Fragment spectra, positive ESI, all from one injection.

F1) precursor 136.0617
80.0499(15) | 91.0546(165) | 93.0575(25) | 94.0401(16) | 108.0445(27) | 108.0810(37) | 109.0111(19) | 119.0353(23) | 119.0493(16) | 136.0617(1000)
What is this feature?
The ion is C5H6N5+. RT = 19 s

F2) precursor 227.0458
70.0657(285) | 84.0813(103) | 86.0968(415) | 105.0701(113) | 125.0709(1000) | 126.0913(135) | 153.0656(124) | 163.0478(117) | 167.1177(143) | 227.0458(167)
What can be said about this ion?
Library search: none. No formula scored well. Fragments with one fitting formula: 153.0656 C7H9N2O2+, 105.0701 C8H9+. RT = 16 s

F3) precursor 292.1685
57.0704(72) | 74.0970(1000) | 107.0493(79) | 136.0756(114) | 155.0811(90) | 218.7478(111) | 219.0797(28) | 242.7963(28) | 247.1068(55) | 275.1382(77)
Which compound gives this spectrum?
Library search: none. No formula scored well. Fragments with one fitting formula: 136.0756 C8H10NO+, 107.0493 C7H7O+. RT = 21 s

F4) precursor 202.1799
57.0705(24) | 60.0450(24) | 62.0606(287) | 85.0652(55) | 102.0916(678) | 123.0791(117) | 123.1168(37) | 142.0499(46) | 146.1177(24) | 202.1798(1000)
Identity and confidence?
Likely 4-Hydroxy-1-(2-hydroxyethyl)-2,2,6,6-tetramethylpiperidine, CC1(C)CC(O)CC(C)(C)N1CCO (C11H23NO2, [M+H]+). Estimated probability 0.76. RT = 18 s.
Peak assignments: 62.0606 C2H8NO+ | 85.0652 C5H9O+ | 102.0916 C5H12NO+ | 123.1168 C9H15+ (C2H9NO2 lost) | 202.1798 C11H24NO2+ (precursor)
Structure candidates for C11H23NO2 [M+H]+, most likely first: 4-Hydroxy-1-(2-hydroxyethyl)-2,2,6,6-tetramethylpiperidine, CC1(C)CC(O)CC(C)(C)N1CCO: 0.76 | 1-(2-hydroxyethyl)-2,2,5,6-tetramethylpiperidin-4-ol, CC1C(O)CC(C)(C)N(CCO)C1C: 0.04 | 1-(2-hydroxyethyl)-2,2,5,5-tetramethylpiperidin-4-ol, CC1(C)CN(CCO)C(C)(C)CC1O: 0.04 | not listed: 0.16

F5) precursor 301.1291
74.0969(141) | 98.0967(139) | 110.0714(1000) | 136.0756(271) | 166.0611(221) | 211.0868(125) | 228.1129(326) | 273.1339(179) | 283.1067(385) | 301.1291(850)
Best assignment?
C15H17N4O3+; most likely C15H16N4O3 as [M+H]+. No structure assigned. Class: Carboxylic acids and derivatives. Estimated probability 0.84. RT = 21 s.
Peak assignments: 98.0967 C6H12N+ | 110.0714 C5H8N3+ | 136.0756 C8H10NO+ | 166.0611 C7H8N3O2+ | 211.0868 C13H11N2O+ (C2H6N2O2 lost) | 228.1129 C13H14N3O+ (C2H3NO2 lost) | 273.1339 C14H17N4O2+ (CO lost) | 301.1291 C15H17N4O3+ (precursor)
Structure candidates, most likely first: YH dipeptide, NC(Cc1ccc(O)cc1)C(=O)NC(Cc1cnc[nH]1)C(=O)O as [M+H-H2O]+: 0.14 | O=C1NC(Cc2cnc[nH]2)C(=O)NC1Cc1ccc(O)cc1 as [M+H]+ (in silico): 0.11 | not listed: 0.75

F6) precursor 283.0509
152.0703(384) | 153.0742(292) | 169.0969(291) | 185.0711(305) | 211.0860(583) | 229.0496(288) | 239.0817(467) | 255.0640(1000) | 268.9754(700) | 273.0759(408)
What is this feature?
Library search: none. No formula scored well. Fragments with one fitting formula: 152.0703 C8H10NO2+. RT = 19 s

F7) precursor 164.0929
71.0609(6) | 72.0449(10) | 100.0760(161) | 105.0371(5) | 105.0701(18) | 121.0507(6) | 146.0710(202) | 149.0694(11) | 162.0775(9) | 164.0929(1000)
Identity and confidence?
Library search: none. No formula scored well. Losses from the precursor: CH2O2 + H2O to 100.0760. Fragments with one fitting formula: 105.0701 C8H9+, 100.0760 C5H10NO+, 72.0449 C3H6NO+. RT = 17 s

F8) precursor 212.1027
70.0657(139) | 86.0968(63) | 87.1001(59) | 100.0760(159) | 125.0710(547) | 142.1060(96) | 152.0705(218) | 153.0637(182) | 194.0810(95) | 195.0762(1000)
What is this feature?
C9H14N3O3+; most likely C9H13N3O3 as [M+H]+. No structure assigned. Estimated probability 0.88. RT = 20 s.
Peak assignments: 70.0657 C4H8N+ | 86.0968 C5H12N+ | 100.0760 C5H10NO+ | 125.0710 C6H9N2O+ (C3H5NO2 lost) | 152.0705 C8H10NO2+ (CH4N2O lost) | 195.0762 C9H11N2O3+ (NH3 lost)
Structure candidates for C9H13N3O3 [M+H]+, most likely first: NC(=O)CC1NC(=O)C2CCCN2C1=O (in silico): 0.11 | not listed: 0.89

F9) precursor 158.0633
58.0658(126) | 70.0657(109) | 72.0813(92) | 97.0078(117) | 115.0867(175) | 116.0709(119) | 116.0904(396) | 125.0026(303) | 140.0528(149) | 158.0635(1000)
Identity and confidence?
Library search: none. No formula scored well. Losses from the precursor: H2O to 140.0528. RT = 19 s

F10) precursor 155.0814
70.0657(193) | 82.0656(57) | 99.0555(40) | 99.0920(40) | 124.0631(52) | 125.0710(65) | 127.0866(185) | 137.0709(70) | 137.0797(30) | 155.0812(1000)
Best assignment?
[M+H]+ of C7H10N2O2; probably Cyclo-prolylglycine, O=C1NCC(=O)N2CCCC12 or a near isomer. Estimated probability 0.76. RT = 17 s.
Peak assignments: 70.0657 C4H8N+ (C3H3NO2 lost) | 82.0656 C5H8N+ (C2H3NO2 lost) | 99.0555 C4H7N2O+ (C3H4O lost) | 99.0920 C5H11N2+ (C2O2 lost) | 124.0631 C6H8N2O+• | 125.0710 C6H9N2O+ (CH2O lost) | 127.0866 C6H11N2O+ (CO lost) | 137.0709 C7H9N2O+ (H2O lost) | 155.0812 C7H11N2O2+ (precursor)
Structure candidates for C7H10N2O2 [M+H]+, most likely first: Cyclo-prolylglycine, O=C1NCC(=O)N2CCCC12: 0.48 | 3-propylidenepiperazine-2,5-dione, CCC=C1NC(=O)CNC1=O: 0.04 | not listed: 0.48

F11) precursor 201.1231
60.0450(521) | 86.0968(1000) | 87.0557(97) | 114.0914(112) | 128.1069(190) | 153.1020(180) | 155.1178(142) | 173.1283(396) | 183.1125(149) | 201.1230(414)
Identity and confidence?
C9H17N2O3+; most likely C9H16N2O3 as [M+H]+. No structure assigned. Class: Carboxylic acids and derivatives. Estimated probability 0.90. RT = 20 s.
Peak assignments: 60.0450 C2H6NO+ | 86.0968 C5H12N+ | 87.0557 C3H7N2O+ | 114.0914 C6H12NO+ (C3H5NO2 lost) | 128.1069 C7H14NO+ (C2H3NO2 lost) | 153.1020 C8H13N2O+ (CH4O2 lost) | 155.1178 C8H15N2O+ (CH2O2 lost) | 173.1283 C8H17N2O2+ (CO lost) | 183.1125 C9H15N2O2+ (H2O lost) | 201.1230 C9H17N2O3+ (precursor)
Structure candidates, most likely first: CC(C)CC1N=C(O)C(CO)N=C1O as [M+H]+: 0.30 | Cyclo-(Ile-Ser), CCC(C)C1NC(=O)C(CO)NC1=O as [M+H]+: 0.14 | Serylleucine, CC(C)CC(NC(=O)C(N)CO)C(=O)O as [M+H-H2O]+: 0.05 | not listed: 0.51

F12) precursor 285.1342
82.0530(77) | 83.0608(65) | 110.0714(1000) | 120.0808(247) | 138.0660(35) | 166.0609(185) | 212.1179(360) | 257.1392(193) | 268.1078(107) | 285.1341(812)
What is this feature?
[M+H]+ of C15H16N4O2; probably CYCLO(-HIS-PHE), O=C1NC(Cc2cnc[nH]2)C(=O)NC1Cc1ccccc1 or a near isomer. Class: Carboxylic acids and derivatives. Estimated probability 0.71. RT = 25 s.
Peak assignments: 83.0608 C4H7N2+ | 110.0714 C5H8N3+ | 120.0808 C8H10N+ | 166.0609 C7H8N3O2+ | 212.1179 C13H14N3+ (C2H3NO2 lost) | 257.1392 C14H17N4O+ (CO lost) | 268.1078 C15H14N3O2+ (NH3 lost) | 285.1341 C15H17N4O2+ (precursor)
Structure candidates, most likely first: CYCLO(-HIS-PHE), O=C1NC(Cc2cnc[nH]2)C(=O)NC1Cc1ccccc1 as [M+H]+: 0.71 | Phe-his, NC(Cc1ccccc1)C(=O)NC(Cc1cnc[nH]1)C(=O)O as [M+H-H2O]+: 0.09 | not listed: 0.20

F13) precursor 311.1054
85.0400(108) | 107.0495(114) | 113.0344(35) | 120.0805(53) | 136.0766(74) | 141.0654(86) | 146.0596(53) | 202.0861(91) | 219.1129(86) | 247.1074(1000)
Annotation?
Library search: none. Ranked ion formulas (unconfirmed): C14H19N2O4S+ (score 0.53, explains 62%). The first would be C14H18N2O4S as [M+H]+. If C14H19N2O4S+: fragments: 247.1074 C13H15N2O3+, 219.1129 C12H15N2O2+, 202.0861 C12H12NO2+, 146.0596 C9H8NO+, 141.0654 C6H9N2O2+, 136.0766 C8H10NO+, 120.0805 C8H10N+, 107.0495 C7H7O+, 85.0400 C3H5N2O+. RT = 20 s

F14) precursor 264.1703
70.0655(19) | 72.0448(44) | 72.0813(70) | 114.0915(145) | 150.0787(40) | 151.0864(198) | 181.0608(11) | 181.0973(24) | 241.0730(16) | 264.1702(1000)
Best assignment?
C14H22N3O2+; most likely C14H21N3O2 as [M+H]+. No structure assigned. Estimated probability 0.71. RT = 19 s.
Peak assignments: 70.0655 C4H8N+ | 72.0448 C3H6NO+ | 72.0813 C4H10N+ | 114.0915 C6H12NO+ | 150.0787 C8H10N2O+• | 151.0864 C8H11N2O+ | 181.0973 C9H13N2O2+ (C5H9N lost) | 264.1702 C14H22N3O2+ (precursor)

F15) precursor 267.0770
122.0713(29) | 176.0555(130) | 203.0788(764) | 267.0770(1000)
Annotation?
C10H16N2NaO3S+; most likely C10H16N2O3S as [M+Na]+. No structure assigned. This ion alone may not settle the call. Estimated probability 0.74. RT = 16 s.
Peak assignments: 176.0555 C7H9N2NaO2+• | 203.0788 C9H12N2NaO2+ (CH4OS lost) | 267.0770 C10H16N2NaO3S+ (precursor)

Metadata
Sample origin: Streptomyces sp.
Acquired on: Q Exactive HF
Data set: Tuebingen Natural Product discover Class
